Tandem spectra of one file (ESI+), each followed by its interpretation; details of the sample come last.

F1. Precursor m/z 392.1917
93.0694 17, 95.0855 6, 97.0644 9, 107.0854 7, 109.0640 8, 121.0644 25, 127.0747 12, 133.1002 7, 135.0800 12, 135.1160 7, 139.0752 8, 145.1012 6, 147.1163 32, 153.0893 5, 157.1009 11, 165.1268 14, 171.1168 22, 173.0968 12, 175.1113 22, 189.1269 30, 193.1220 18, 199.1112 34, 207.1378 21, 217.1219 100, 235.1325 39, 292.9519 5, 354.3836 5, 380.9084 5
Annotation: [M+NH4]+ of C17H26O9; probably CC(CC=CCC(C)C(CC(=O)O)OC(=O)CC(=O)O)C(O)CC(=O)O or a near isomer. (p = 0.72). RT = 619 s.
Peaks: 93.0694 C7H9+; 95.0855 C7H11+; 97.0644 C6H9O+; 107.0854 C8H11+; 109.0640 C7H9O+; 121.0644 C8H9O+; 127.0747 C7H11O2+; 133.1002 C10H13+; 135.0800 C9H11O+; 135.1160 C10H15+; 139.0752 C8H11O2+; 145.1012 C11H13+; 147.1163 C11H15+; 157.1009 C12H13+; 165.1268 C11H17O+; 171.1168 C13H15+; 175.1113 C12H15O+; 189.1269 C13H17O+; 193.1220 C12H17O2+; 199.1112 C14H15O+; 207.1378 C13H19O2+; 217.1219 C14H17O2+; 235.1325 C14H19O3+
Chance of each structure for C17H26O9 [M+NH4]+: CC(CC=CCC(C)C(CC(=O)O)OC(=O)CC(=O)O)C(O)CC(=O)O 72%; none of these 28%

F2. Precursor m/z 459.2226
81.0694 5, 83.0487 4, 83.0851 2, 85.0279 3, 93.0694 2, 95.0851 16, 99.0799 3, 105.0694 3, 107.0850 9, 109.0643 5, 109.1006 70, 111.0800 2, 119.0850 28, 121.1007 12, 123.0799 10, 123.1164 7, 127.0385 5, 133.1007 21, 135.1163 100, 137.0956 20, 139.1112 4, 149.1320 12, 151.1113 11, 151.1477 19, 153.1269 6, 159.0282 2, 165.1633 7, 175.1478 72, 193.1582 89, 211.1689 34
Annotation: [M+H]+ of C22H34O10; a weak lead is CC1=CC(=O)CC(C)(C)C1CCC(C)OC1OC(COC(=O)CC(=O)O)C(O)C(O)C1O or something close to it. Class: Fatty Acyls. (p = 0.69). RT = 619 s.
Peaks: 81.0694 C6H9+; 95.0851 C7H11+; 107.0850 C8H11+; 109.0643 C7H9O+; 109.1006 C8H13+; 119.0850 C9H11+; 121.1007 C9H13+; 123.0799 C8H11O+; 123.1164 C9H15+; 127.0385 C6H7O3+; 133.1007 C10H13+; 135.1163 C10H15+; 137.0956 C9H13O+; 149.1320 C11H17+; 151.1113 C10H15O+; 151.1477 C11H19+; 153.1269 C10H17O+; 165.1633 C12H21+; 175.1478 C13H19+; 193.1582 C13H21O+; 211.1689 C13H23O2+
Chance of each structure for C22H34O10 [M+H]+: CC1=CC(=O)CC(C)(C)C1CCC(C)OC1OC(COC(=O)CC(=O)O)C(O)C(O)C1O 69%; none of these 31%

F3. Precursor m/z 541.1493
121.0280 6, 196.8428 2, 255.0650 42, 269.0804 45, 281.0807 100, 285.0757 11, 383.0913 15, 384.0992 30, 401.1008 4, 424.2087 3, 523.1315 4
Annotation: Best ion formula, uncertain: C31H25O9+. This scan alone may not settle the call. (p = 0.74). RT = 638 s.
Peaks: 121.0280 C7H5O2+; 255.0650 C15H11O4+; 269.0804 C16H13O4+; 281.0807 C17H13O4+; 285.0757 C16H13O5+

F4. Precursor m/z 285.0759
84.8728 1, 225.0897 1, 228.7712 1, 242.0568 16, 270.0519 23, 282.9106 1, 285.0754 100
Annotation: [M+H]+ of C16H12O5; a weak lead is Acacetin, COc1ccc(-c2cc(=O)c3c(O)cc(O)cc3o2)cc1 or something close to it. (p = 0.53). RT = 634 s.
Peaks: 242.0568 C14H10O4+•; 270.0519 C15H10O5+•; 285.0754 C16H13O5+ (precursor)
Chance of each structure for C16H12O5 [M+H]+: Acacetin, COc1ccc(-c2cc(=O)c3c(O)cc(O)cc3o2)cc1 21%; Genkwanin, COc1cc(O)c2c(=O)cc(-c3ccc(O)cc3)oc2c1 8%; none of these 71%

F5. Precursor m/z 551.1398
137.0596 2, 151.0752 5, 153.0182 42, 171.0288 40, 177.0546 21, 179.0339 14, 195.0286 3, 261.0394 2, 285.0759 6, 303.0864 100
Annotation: Likely formula C25H26O14 ([M+H]+, ion C25H27O14+). (p = 0.99). RT = 629 s.
Peaks: 151.0752 C9H11O2+; 153.0182 C7H5O4+; 171.0288 C7H7O5+; 177.0546 C10H9O3+; 179.0339 C9H7O4+
Chance of each structure for C25H26O14 [M+H]+: COc1ccc(C2CC(=O)c3c(O)cc(OC4OC(COC(=O)CC(=O)O)C(O)C(O)C4O)cc3O2)cc1O (in silico) 19%; none of these 81%

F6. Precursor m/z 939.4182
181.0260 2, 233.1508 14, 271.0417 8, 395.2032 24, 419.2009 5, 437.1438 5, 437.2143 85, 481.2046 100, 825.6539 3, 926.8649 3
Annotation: Best ion formula, uncertain: C44H68NaO20+. (p = 0.59). RT = 618 s.
Peaks: 233.1508 C13H22NaO2+; 271.0417 C9H12NaO8+; 395.2032 C19H32NaO7+; 437.1438 C21H25O10+; 481.2046 C24H33O10+

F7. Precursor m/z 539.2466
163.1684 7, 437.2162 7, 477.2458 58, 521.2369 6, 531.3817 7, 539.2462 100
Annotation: Ion formula C25H40NaO11+; adduct and structure open. This scan alone may not settle the call. RT = 620 s

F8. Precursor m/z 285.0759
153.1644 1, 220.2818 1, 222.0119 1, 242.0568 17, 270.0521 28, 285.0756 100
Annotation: Ion formula C16H13O5+; adduct and structure open. (p = 0.99). RT = 630 s.
Peaks: 242.0568 C14H10O4+•; 270.0521 C15H10O5+•; 285.0756 C16H13O5+ (precursor)
Chance of each structure: 2-(3-hydroxy-4-methoxyphenyl)chromenylium-5,7-diol, COc1ccc(-c2ccc3c(O)cc(O)cc3[o+]2)cc1O as [M]+ 25%; Obtusifolin, COc1c(O)c(C)cc2c1C(=O)c1c(O)cccc1C2=O as [M+H]+ 6%; none of these 69%

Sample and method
Acquired on: Orbitrap Fusion
Run type: pooled QC
Method: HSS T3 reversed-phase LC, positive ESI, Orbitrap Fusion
Study: Sorghum Root Metabolomics
Tags: Sorghum, root, plant
